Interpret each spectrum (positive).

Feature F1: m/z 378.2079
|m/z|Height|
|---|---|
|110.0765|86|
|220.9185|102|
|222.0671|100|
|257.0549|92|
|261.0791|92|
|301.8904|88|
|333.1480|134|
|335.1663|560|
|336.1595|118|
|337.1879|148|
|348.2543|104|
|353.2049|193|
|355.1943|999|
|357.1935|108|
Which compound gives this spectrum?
Precursor loses C3H6 to 336.1595, C2H7N to 333.1480. RT = 12.8 min

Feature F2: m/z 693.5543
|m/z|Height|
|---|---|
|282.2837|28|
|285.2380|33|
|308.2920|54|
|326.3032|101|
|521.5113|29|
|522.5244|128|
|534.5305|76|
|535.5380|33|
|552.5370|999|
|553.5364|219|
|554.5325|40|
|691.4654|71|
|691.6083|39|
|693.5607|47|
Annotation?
Ion formula probably C37H78N2O7P+. This scan alone may not settle the call. (p = 0.72). RT = 12.1 min.
Assigned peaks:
  308.2920 = C20H38NO+
  326.3032 = C20H40NO2+
  522.5244 = C34H68NO2+

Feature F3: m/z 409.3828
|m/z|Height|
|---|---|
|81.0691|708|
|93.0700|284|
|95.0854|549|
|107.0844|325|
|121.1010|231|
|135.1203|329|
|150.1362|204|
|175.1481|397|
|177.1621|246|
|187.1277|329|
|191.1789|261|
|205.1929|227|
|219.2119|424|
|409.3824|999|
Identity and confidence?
The ion is C30H49+. RT = 11.9 min

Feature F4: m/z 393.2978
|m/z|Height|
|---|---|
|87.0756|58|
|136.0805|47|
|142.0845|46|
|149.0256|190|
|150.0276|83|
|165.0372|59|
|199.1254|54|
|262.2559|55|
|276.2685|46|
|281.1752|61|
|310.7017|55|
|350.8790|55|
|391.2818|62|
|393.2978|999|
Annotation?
Ion formula probably C22H42NaO4+. This spectrum alone may not be enough to confirm it. RT = 12.3 min

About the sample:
Organism or sample type: Homo sapiens
Acquired on: maXis
This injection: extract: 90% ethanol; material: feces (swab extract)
Title: AMG 500 09202016
Repository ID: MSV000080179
